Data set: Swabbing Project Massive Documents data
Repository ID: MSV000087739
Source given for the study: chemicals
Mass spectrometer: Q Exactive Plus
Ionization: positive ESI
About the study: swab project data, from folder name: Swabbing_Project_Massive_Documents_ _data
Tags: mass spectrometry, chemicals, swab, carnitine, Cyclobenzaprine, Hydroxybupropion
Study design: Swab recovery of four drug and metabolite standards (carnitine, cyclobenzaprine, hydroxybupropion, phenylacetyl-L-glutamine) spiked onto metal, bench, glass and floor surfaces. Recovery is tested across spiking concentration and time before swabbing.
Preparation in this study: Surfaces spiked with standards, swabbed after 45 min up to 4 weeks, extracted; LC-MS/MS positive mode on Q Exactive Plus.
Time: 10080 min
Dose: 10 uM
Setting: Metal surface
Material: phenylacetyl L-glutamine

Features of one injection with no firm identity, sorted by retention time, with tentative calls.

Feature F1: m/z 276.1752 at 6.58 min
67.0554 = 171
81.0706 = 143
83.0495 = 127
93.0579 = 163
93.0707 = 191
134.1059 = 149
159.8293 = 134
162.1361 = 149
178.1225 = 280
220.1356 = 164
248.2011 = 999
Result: Best ion formula, uncertain: C20H22N+. This scan alone may not settle the call.

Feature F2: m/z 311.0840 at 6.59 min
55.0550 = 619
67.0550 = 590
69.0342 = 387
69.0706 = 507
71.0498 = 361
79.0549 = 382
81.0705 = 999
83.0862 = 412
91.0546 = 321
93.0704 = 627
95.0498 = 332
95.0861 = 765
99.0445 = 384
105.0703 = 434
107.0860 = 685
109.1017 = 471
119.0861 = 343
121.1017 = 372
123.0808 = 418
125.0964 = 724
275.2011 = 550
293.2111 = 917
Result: Small ions: 119.0861 C9H11+, 109.1017 C8H13+, 107.0860 C8H11+, 105.0703 C8H9+, 95.0861 C7H11+, 95.0498 C6H7O+, 93.0704 C7H9+, 91.0546 C7H7+, 83.0862 C6H11+, 81.0705 C6H9+, 79.0549 C6H7+, 71.0498 C4H7O+, 69.0706 C5H9+, 69.0342 C4H5O+, 67.0550 C5H7+, 55.0550 C4H7+. Commonly read as 91.0546 (benzyl or tropylium), though other structures fit. No formula scored well. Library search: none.

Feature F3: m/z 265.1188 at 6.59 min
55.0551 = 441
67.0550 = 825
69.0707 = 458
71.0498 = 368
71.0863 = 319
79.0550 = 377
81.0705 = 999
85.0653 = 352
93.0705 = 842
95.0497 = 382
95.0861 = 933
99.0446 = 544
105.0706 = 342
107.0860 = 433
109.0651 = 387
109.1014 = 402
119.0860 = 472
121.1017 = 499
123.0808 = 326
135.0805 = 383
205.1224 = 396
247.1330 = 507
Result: The ion is C13H17N2O4+. This scan alone may not settle the call. Estimated probability 0.94.
Fragment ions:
  m/z 55.0551 C4H7+
  m/z 67.0550 C5H7+
  m/z 69.0707 C5H9+
  m/z 71.0498 C4H7O+
  m/z 71.0863 C5H11+
  m/z 79.0550 C6H7+
  m/z 81.0705 C6H9+
  m/z 85.0653 C5H9O+
  m/z 93.0705 C7H9+
  m/z 95.0497 C6H7O+
  m/z 95.0861 C7H11+
  m/z 99.0446 C5H7O2+
  m/z 105.0706 C8H9+
  m/z 107.0860 C8H11+
  m/z 109.0651 C7H9O+
  m/z 109.1014 C8H13+
  m/z 119.0860 C9H11+
  m/z 123.0808 C8H11O+
  m/z 135.0805 C9H11O+

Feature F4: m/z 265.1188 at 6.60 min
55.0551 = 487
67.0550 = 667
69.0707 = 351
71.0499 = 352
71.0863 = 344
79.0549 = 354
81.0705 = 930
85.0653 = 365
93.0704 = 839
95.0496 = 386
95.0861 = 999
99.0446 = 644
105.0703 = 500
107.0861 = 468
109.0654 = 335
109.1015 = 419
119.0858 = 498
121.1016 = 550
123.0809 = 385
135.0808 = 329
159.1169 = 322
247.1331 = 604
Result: The ion is C13H17N2O4+. This scan alone may not settle the call. Estimated probability 0.94.
Fragment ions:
  m/z 55.0551 C4H7+
  m/z 67.0550 C5H7+
  m/z 69.0707 C5H9+
  m/z 71.0499 C4H7O+
  m/z 71.0863 C5H11+
  m/z 79.0549 C6H7+
  m/z 81.0705 C6H9+
  m/z 85.0653 C5H9O+
  m/z 93.0704 C7H9+
  m/z 95.0496 C6H7O+
  m/z 95.0861 C7H11+
  m/z 99.0446 C5H7O2+
  m/z 105.0703 C8H9+
  m/z 107.0861 C8H11+
  m/z 109.0654 C7H9O+
  m/z 109.1015 C8H13+
  m/z 119.0858 C9H11+
  m/z 123.0809 C8H11O+
  m/z 135.0808 C9H11O+
  m/z 159.1169 C12H15+

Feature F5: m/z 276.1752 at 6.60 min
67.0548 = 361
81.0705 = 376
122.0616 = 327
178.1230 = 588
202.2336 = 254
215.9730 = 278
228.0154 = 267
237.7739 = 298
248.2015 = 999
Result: Best ion formula, uncertain: C20H22N+. This scan alone may not settle the call.

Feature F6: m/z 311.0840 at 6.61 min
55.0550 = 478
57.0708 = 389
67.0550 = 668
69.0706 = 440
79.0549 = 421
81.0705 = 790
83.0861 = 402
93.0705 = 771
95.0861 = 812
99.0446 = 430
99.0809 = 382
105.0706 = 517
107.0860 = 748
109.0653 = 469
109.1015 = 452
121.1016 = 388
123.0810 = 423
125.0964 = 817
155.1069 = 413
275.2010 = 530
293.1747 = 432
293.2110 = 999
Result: Small ions: 109.1015 C8H13+, 107.0860 C8H11+, 105.0706 C8H9+, 95.0861 C7H11+, 93.0705 C7H9+, 83.0861 C6H11+, 81.0705 C6H9+, 79.0549 C6H7+, 69.0706 C5H9+, 67.0550 C5H7+, 57.0708 C4H9+, 55.0550 C4H7+. No formula scored well. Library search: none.

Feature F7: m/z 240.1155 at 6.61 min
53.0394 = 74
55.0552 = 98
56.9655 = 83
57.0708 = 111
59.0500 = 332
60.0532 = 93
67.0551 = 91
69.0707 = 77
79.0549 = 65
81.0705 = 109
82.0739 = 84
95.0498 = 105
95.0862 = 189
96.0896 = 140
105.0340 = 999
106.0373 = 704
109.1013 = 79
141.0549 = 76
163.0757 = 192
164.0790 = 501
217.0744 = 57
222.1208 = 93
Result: C13H19ClNO+; most likely C13H18ClNO as [M+H]+. No structure assigned. This scan alone may not settle the call. Estimated probability 0.77.
Fragment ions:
  m/z 53.0394 C4H5+
  m/z 55.0552 C4H7+
  m/z 57.0708 C4H9+
  m/z 59.0500 C3H7O+
  m/z 67.0551 C5H7+
  m/z 69.0707 C5H9+
  m/z 79.0549 C6H7+
  m/z 81.0705 C6H9+
  m/z 95.0498 C6H7O+
  m/z 95.0862 C7H11+
  m/z 105.0340 C7H5O+
  m/z 109.1013 C8H13+

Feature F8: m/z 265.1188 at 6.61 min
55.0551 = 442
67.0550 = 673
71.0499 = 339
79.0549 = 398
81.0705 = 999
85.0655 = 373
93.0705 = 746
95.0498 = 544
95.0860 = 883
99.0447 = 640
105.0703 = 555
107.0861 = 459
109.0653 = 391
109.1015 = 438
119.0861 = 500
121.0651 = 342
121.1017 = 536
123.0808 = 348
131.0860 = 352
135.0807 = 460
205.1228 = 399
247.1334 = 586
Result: The ion is C13H17N2O4+. This scan alone may not settle the call. Estimated probability 0.94.
Fragment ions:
  m/z 55.0551 C4H7+
  m/z 67.0550 C5H7+
  m/z 71.0499 C4H7O+
  m/z 79.0549 C6H7+
  m/z 81.0705 C6H9+
  m/z 85.0655 C5H9O+
  m/z 93.0705 C7H9+
  m/z 95.0498 C6H7O+
  m/z 95.0860 C7H11+
  m/z 99.0447 C5H7O2+
  m/z 105.0703 C8H9+
  m/z 107.0861 C8H11+
  m/z 109.0653 C7H9O+
  m/z 109.1015 C8H13+
  m/z 119.0861 C9H11+
  m/z 121.0651 C8H9O+
  m/z 123.0808 C8H11O+
  m/z 131.0860 C10H11+
  m/z 135.0807 C9H11O+
